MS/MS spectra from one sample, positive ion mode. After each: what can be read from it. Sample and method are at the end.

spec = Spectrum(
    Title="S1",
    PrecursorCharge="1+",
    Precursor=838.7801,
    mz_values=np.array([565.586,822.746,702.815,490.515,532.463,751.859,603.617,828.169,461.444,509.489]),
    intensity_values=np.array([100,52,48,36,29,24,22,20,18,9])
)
Tentative composition C52H104NO6+. tR 4304 s.

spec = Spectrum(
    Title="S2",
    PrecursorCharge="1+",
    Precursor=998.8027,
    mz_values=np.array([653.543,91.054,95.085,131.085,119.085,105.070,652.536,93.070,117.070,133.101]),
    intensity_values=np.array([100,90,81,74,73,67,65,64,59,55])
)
Tentative composition C65H106NO6+. The selected precursor is its M+2 isotope peak. tR 4200 s.

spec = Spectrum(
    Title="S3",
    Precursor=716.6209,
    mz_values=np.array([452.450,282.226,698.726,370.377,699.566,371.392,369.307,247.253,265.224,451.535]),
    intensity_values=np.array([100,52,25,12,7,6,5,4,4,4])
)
Tentative composition C49H80NO2+. The selected precursor is its M+2 isotope peak. tR 4319 s.

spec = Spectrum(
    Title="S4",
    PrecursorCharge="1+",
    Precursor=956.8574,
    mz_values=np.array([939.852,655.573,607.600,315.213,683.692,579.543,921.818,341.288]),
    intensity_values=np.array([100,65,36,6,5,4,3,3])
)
Ion formula C61H114NO6+; adduct and structure open. Likely class: Glycerolipids. tR 4353 s.
Peaks:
607.600 C40H79O3+

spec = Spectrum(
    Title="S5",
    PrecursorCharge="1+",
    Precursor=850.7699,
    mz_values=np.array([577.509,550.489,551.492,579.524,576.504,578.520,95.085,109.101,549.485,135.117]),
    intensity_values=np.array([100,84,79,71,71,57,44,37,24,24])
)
Tentative composition C53H102NO6+. The selected precursor is its M+2 isotope peak. tR 4239 s.

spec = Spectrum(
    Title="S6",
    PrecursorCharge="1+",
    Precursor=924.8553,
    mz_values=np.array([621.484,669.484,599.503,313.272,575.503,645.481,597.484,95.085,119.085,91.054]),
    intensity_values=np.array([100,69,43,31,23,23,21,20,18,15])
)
By mass alone: 119.085 C9H11+, 95.085 C7H11+, 91.054 C7H7+. No formula scored well. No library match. tR 4182 s.

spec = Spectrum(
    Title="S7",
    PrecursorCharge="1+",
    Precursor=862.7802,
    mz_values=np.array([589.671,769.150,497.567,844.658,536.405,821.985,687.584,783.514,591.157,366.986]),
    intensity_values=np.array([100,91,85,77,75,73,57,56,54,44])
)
Ion formula C54H104NO6+; adduct and structure open. A better scan would help confirm this. tR 4271 s.

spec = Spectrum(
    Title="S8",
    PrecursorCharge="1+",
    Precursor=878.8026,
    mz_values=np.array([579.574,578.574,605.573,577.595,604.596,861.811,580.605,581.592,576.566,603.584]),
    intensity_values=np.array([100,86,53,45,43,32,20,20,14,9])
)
Tentative composition C55H106NO6+. The selected precursor is its M+2 isotope peak. tR 4290 s.

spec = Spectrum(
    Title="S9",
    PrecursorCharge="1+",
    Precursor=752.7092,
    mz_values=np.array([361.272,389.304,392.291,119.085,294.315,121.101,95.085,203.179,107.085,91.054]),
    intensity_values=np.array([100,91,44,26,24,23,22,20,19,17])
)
Tentative composition C47H94NO5+. A better scan would help confirm this. tR 4178 s.
Peaks:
389.304 C25H41O3+
361.272 C23H37O3+
294.315 C20H40N+
203.179 C15H23+
121.101 C9H13+
119.085 C9H11+
107.085 C8H11+
95.085 C7H11+
91.054 C7H7+

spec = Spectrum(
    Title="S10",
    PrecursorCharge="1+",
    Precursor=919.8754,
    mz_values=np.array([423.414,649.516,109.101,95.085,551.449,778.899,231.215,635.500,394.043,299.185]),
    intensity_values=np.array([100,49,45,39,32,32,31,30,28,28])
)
Tentative composition C58H115N2O5+. A better scan would help confirm this. tR 4307 s.

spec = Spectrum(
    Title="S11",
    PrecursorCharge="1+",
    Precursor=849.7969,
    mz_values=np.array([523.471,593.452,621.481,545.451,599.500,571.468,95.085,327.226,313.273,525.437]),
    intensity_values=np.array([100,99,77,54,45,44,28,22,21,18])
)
Tentative composition C53H105N2O5+. A better scan would help confirm this. tR 4176 s.

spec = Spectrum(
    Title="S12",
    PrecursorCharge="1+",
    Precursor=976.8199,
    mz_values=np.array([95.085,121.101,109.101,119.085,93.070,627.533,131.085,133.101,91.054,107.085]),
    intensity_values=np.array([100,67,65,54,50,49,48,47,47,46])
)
By mass alone: 133.101 C10H13+, 131.085 C10H11+, 121.101 C9H13+, 119.085 C9H11+, 109.101 C8H13+, 107.085 C8H11+, 95.085 C7H11+, 93.070 C7H9+, 91.054 C7H7+. Possible markers: 91.054 (benzyl or tropylium). No formula scored well. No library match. tR 4242 s.

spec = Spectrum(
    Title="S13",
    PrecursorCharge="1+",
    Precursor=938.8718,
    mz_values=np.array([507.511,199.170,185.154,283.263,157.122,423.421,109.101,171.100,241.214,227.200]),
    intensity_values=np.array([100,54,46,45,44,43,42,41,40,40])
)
By mass alone: 157.122 C9H17O2+, 109.101 C8H13+. No formula scored well. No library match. tR 4205 s.

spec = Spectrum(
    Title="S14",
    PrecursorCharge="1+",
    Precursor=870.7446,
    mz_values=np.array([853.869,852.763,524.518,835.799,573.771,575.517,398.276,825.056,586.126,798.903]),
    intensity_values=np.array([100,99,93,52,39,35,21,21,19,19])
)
Tentative composition C55H98NO6+. The selected precursor is its M+2 isotope peak. tR 4162 s.

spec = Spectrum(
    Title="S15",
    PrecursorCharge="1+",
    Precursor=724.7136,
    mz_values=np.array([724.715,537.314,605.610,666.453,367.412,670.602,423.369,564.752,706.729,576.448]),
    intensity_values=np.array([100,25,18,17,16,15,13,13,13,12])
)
Tentative composition C46H94NO4+. A better scan would help confirm this. tR 4318 s.

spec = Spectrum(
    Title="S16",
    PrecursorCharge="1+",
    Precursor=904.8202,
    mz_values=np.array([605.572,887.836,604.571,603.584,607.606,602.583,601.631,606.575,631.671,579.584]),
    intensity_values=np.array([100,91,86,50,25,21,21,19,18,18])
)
Tentative composition C57H108NO6+. The selected precursor is its M+2 isotope peak. tR 4291 s.

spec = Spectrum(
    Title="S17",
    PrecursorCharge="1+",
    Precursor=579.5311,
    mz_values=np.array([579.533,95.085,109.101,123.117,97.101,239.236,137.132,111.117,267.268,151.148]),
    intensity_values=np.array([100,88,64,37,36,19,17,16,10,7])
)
Tentative composition C37H71O4+. tR 4328 s.
Peaks:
579.533 C37H71O4+ (precursor)
267.268 C18H35O+
239.236 C16H31O+
151.148 C11H19+
137.132 C10H17+
123.117 C9H15+
111.117 C8H15+
109.101 C8H13+
97.101 C7H13+
95.085 C7H11+

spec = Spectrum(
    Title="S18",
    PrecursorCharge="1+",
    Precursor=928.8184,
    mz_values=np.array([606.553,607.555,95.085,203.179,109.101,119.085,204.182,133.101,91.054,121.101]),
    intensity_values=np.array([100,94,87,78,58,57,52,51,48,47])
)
Tentative composition C59H108NO6+. The selected precursor is its M+2 isotope peak. tR 4281 s.

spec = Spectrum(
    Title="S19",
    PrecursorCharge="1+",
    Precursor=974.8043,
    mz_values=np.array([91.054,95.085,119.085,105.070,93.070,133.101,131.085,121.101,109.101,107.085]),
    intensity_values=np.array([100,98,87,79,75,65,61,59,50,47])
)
Tentative composition C63H106NO6+. tR 4209 s.

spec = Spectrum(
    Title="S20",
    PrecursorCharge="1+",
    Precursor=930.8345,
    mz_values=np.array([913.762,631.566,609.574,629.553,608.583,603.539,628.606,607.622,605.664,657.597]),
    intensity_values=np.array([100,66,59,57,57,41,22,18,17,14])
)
Ion formula C59H110NO6+; adduct and structure open. The selected precursor is its M+2 isotope peak. tR 4329 s.

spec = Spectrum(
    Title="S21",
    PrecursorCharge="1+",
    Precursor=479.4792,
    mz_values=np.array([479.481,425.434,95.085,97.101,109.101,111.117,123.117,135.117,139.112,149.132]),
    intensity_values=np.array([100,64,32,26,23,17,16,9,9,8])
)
Tentative composition C32H63O2+. tR 4231 s.
Peaks:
479.481 C32H63O2+ (precursor)
425.434 C28H57O2+
149.132 C11H17+
139.112 C9H15O+
135.117 C10H15+
123.117 C9H15+
111.117 C8H15+
109.101 C8H13+
97.101 C7H13+
95.085 C7H11+

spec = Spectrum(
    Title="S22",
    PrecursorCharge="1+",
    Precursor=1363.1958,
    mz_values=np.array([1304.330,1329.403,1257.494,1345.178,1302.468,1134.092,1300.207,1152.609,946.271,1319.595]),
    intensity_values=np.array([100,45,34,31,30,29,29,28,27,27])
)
Tentative composition C94H156NO4+. This ion alone may not settle the call. tR 4346 s.

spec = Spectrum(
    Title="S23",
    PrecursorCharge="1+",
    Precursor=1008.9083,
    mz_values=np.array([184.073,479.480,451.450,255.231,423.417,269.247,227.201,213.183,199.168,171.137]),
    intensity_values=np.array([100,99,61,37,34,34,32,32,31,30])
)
No formula scored well. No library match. tR 4292 s.

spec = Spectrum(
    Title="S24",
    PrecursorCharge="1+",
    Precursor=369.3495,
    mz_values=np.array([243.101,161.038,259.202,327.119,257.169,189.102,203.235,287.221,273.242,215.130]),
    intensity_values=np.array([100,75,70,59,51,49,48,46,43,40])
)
Ion formula C27H45+; adduct and structure open. A better scan would help confirm this. Much of the strong signal is not assigned to this ion. tR 4307 s.

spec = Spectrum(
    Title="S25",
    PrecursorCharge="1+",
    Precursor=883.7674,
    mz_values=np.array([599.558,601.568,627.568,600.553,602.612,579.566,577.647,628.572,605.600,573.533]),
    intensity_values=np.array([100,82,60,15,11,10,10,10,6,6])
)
C55H104NaO6+; most likely C55H104O6 as [M+Na]+. No structure assigned. Likely class: Glycerolipids. A better scan would help confirm this. tR 4334 s.
Peaks:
599.558 C37H75O5+

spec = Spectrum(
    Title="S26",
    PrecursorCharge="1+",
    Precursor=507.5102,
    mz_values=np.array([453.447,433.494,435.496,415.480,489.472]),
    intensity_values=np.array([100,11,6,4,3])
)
Tentative composition C34H67O2+. A better scan would help confirm this. Much of the strong signal is not assigned to this ion. tR 4263 s.

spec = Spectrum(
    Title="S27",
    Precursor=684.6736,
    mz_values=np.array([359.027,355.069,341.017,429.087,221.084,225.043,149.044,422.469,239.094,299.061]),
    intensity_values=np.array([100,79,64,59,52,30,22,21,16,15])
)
Likely siloxane background ion. tR 4247 s.

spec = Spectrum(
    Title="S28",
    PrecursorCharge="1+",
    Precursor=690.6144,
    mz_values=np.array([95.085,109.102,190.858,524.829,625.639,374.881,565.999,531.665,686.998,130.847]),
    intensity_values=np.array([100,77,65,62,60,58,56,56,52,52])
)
Tentative composition C47H80NO2+. tR 4336 s.

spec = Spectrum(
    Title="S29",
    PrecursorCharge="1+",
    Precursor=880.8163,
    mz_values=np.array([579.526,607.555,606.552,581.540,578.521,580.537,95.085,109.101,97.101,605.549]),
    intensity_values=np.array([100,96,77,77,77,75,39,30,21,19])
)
By mass alone: 109.101 C8H13+, 97.101 C7H13+, 95.085 C7H11+. No formula scored well. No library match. tR 4323 s.

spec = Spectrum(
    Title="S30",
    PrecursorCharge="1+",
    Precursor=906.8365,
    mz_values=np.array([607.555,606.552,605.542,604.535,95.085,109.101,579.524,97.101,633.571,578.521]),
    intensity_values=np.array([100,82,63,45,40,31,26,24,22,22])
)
Tentative composition C57H110NO6+. The selected precursor is its M+2 isotope peak. tR 4328 s.

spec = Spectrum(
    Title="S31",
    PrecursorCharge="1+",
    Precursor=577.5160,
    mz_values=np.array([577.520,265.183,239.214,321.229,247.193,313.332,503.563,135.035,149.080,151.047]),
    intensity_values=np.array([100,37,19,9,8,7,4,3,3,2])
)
Ion formula C37H69O4+; adduct and structure open. A better scan would help confirm this. tR 4285 s.

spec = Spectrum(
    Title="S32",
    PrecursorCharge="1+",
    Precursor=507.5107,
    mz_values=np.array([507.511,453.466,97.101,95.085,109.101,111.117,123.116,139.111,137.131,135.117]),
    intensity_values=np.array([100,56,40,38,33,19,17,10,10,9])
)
Tentative composition C34H67O2+. tR 4191 s.
Peaks:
507.511 C34H67O2+ (precursor)
453.466 C30H61O2+
139.111 C9H15O+
137.131 C10H17+
135.117 C10H15+
123.116 C9H15+
111.117 C8H15+
109.101 C8H13+
97.101 C7H13+
95.085 C7H11+

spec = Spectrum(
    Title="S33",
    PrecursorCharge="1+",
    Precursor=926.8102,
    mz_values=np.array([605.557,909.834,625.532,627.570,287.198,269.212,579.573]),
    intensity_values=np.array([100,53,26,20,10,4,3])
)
Ion formula C59H108NO6+; adduct and structure open. tR 4290 s.

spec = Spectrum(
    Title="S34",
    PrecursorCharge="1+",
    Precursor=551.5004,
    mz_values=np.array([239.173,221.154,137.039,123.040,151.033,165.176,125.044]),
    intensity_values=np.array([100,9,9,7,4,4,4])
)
Ion formula C35H67O4+; adduct and structure open. A better scan would help confirm this. tR 4281 s.

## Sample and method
Sample origin: Mus musculus
MS platform: LTQ Orbitrap Velos
Preparation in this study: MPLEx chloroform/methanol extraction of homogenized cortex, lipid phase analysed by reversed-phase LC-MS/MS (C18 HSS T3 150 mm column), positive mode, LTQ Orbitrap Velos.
Time: 6 days
Strain: C57BL/6J
Material: brain cortex
Method: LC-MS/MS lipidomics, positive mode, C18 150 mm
Treatment: wild-type West Nile virus
Extract: MPLEx chloroform/methanol, lipid phase
Project: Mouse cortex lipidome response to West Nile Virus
Tags: omics, lipidomics, WNV
